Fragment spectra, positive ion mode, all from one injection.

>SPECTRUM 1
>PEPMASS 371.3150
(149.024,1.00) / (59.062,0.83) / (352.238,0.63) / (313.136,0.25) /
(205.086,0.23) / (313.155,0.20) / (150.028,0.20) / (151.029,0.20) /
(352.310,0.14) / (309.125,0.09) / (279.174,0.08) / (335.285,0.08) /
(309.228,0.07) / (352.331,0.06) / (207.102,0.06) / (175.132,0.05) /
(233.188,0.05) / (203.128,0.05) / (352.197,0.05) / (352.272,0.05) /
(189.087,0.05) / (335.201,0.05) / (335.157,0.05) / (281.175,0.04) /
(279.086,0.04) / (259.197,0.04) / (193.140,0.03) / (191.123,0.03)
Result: Ion formula probably C22H43O4+. This spectrum alone may not be enough to confirm it. Much of the strong signal is not assigned to this ion. tR 2.2 min.

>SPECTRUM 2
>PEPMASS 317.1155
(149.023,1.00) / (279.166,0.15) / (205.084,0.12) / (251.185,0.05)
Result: Ion formula probably C16H22KO4+. This ion alone may not settle the call. tR 2.3 min.
Annotated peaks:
m/z 149.023 C8H5O3+
m/z 205.084 C12H13O3+

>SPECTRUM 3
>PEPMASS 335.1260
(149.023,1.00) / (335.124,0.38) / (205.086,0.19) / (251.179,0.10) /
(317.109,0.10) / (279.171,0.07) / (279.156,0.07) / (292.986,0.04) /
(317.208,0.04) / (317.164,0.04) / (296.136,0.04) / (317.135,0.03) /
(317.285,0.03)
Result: [M+Na]+ of C19H20O4; probably Benzyl butyl phthalate, CCCCOC(=O)c1ccccc1C(=O)OCc1ccccc1 or a near isomer. This ion alone may not settle the call. tR 2.3 min.
Annotated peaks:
m/z 149.023 C8H5O3+
m/z 205.086 C12H13O3+
m/z 335.124 C19H20NaO4+ precursor

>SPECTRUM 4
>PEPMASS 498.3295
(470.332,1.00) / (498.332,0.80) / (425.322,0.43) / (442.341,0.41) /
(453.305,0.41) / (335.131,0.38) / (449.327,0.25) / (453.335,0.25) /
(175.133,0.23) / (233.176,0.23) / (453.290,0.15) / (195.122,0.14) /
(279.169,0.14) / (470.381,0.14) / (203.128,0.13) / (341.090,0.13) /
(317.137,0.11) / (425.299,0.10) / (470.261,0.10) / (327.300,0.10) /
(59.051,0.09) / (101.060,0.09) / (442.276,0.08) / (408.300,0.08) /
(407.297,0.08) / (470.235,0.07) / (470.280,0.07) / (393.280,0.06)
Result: Neutral losses: CO to 470.332, CH3NO to 453.305. tR 2.3 min.

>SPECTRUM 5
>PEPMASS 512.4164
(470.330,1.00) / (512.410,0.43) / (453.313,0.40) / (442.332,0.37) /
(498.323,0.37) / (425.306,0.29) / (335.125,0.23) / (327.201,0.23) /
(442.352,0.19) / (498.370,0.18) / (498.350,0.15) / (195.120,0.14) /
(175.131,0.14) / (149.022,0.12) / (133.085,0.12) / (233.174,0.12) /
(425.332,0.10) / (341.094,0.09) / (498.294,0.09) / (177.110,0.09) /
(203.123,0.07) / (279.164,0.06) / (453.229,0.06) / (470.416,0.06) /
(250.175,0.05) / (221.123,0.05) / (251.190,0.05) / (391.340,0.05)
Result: Ion formula probably C26H58NO8+. This scan alone may not settle the call. Much of the strong signal is not assigned to this ion. tR 2.3 min.

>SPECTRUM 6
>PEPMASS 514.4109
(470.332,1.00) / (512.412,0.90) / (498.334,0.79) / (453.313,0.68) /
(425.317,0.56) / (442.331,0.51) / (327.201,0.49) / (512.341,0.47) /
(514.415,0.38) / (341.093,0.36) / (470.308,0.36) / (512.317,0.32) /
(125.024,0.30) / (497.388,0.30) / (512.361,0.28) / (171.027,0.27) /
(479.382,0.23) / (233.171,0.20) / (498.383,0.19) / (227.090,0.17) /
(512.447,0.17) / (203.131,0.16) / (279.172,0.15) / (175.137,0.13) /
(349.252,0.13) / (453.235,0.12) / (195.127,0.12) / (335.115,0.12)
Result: Ion formula probably C29H56NO6+. May be an in-source fragment. Much of the strong signal is not assigned to this ion. tR 2.3 min.

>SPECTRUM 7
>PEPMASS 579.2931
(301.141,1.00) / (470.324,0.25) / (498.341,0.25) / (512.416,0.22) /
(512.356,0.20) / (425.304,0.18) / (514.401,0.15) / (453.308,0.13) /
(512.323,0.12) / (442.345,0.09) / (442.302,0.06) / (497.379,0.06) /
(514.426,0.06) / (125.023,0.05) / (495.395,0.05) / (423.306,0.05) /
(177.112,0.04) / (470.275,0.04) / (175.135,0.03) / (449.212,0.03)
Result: Ion formula probably C32H44NaO8+. Much of the strong signal is not assigned to this ion. tR 2.3 min.

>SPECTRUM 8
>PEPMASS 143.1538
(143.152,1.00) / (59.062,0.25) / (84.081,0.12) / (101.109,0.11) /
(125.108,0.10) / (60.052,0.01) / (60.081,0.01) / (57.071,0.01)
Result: Neutral losses: C3H9N to 84.081. Low-mass fragments fit 84.081 C5H10N+, 60.081 C3H10N+. tR 2.3 min.

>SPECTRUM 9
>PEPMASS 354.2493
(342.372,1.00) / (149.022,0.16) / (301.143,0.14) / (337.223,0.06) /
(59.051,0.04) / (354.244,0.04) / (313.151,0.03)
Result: Ion formula probably C16H36NO7+. This scan alone may not settle the call. Much of the strong signal is not assigned to this ion. tR 2.3 min.

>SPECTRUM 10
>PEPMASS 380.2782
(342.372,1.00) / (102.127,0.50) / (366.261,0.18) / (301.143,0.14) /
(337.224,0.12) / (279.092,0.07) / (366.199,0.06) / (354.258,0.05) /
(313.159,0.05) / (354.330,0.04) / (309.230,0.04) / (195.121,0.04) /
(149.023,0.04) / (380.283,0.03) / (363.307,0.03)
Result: Ion formula probably C22H38NO4+. This scan alone may not settle the call. Much of the strong signal is not assigned to this ion. tR 2.3 min.

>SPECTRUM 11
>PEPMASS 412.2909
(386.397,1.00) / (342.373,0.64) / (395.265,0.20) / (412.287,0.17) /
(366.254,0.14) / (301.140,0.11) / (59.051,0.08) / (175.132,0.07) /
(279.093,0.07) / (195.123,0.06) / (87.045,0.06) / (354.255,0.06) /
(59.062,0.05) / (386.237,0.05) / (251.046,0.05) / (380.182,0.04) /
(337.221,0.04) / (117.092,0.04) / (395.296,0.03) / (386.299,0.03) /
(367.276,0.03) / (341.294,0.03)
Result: Neutral losses: NH3 to 395.265. Low-mass fragments fit 87.045 C4H7O2+. tR 2.4 min.

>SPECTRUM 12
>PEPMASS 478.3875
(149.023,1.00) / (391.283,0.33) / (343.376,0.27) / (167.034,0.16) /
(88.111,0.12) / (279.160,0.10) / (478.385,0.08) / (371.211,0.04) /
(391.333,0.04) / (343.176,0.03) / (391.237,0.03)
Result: Ion formula probably C29H52NO4+. tR 2.4 min.
Annotated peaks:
m/z 88.111 C5H14N+
m/z 149.023 C8H5O3+
m/z 167.034 C8H7O4+
m/z 279.160 C16H23O4+
m/z 391.283 C24H39O4+ (C5H13N lost)
m/z 478.385 C29H52NO4+ precursor

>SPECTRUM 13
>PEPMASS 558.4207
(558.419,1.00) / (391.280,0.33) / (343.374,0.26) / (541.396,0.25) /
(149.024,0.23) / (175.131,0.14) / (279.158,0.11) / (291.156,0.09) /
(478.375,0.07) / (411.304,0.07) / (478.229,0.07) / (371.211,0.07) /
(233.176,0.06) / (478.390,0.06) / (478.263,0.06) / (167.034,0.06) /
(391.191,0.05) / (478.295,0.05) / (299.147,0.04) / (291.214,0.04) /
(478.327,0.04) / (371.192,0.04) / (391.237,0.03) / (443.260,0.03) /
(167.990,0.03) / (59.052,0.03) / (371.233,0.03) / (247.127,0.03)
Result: Neutral losses: NH3 to 541.396. tR 2.4 min.

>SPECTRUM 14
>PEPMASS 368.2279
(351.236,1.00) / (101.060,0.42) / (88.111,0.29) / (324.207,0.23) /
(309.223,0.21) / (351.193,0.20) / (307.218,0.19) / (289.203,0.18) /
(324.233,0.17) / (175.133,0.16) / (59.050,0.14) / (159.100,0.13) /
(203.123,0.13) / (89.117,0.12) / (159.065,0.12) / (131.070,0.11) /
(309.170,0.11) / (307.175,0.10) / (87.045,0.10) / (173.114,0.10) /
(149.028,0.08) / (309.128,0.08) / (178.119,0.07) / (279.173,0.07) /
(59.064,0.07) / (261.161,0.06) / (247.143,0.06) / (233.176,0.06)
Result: Low-mass fragments fit 88.111 C5H14N+, 87.045 C4H7O2+, 59.050 C3H7O+. tR 2.5 min.

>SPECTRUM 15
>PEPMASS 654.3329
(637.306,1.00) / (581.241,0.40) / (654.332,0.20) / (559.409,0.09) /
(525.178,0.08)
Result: [M+NH4]+ of C33H50O8P2; best candidate, uncertain: CC(C)(C)c1ccc(OP2(=O)OCC3(CO2)COP(=O)(Oc2ccc(C(C)(C)C)cc2C(C)(C)C)OC3)c(C(C)(C)C)c1. tR 2.6 min.
Annotated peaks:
m/z 525.178 C25H35O8P2+
m/z 581.241 C29H43O8P2+ (C4H11N lost)
m/z 637.306 C33H51O8P2+ (NH3 lost)
m/z 654.332 C33H54NO8P2+ precursor
Structure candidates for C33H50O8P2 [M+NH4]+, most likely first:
CC(C)(C)c1ccc(OP2(=O)OCC3(CO2)COP(=O)(Oc2ccc(C(C)(C)C)cc2C(C)(C)C)OC3)c(C(C)(C)C)c1 (0.63)
not listed (0.37)

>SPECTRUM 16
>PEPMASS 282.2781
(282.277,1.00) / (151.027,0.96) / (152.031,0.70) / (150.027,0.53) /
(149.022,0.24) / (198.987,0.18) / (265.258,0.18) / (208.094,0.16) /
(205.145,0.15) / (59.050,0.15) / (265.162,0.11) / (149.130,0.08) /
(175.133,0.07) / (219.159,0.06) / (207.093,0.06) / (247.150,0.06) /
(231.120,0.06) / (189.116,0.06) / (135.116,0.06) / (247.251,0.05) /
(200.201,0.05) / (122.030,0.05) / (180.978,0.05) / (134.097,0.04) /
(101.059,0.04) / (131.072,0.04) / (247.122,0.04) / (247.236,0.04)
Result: Ion formula C18H36NO+; adduct and structure open. This scan alone may not settle the call. Much of the strong signal is not assigned to this ion. tR 2.6 min.

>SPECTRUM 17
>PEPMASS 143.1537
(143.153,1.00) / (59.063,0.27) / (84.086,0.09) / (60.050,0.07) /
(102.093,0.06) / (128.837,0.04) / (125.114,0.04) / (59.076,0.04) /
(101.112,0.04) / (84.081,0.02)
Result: Ion formula probably C8H19N2+. This scan alone may not settle the call. tR 2.7 min.

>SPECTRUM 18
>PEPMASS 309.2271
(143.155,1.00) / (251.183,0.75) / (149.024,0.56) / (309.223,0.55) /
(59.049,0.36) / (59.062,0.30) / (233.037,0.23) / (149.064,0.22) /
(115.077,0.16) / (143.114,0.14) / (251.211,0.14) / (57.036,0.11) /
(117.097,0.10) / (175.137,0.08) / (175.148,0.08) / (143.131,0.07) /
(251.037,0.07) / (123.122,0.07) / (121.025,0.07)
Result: Low-mass fragments fit 143.155 C8H19N2+, 59.049 C3H7O+. tR 2.7 min.

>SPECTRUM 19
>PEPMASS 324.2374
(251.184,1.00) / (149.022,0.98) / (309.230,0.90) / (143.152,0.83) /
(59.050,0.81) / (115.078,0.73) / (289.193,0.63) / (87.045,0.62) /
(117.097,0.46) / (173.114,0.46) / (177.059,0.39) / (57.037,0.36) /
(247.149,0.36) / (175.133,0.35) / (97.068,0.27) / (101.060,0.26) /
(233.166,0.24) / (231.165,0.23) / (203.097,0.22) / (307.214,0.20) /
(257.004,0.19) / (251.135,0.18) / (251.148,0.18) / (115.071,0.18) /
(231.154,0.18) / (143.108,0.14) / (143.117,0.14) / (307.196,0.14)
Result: Low-mass fragments fit 101.060 C5H9O2+, 87.045 C4H7O2+, 59.050 C3H7O+. tR 2.7 min.

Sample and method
Species: Mus musculus
Material: lipid standards
Run type: standard
Method: QTOF positive mode
Study: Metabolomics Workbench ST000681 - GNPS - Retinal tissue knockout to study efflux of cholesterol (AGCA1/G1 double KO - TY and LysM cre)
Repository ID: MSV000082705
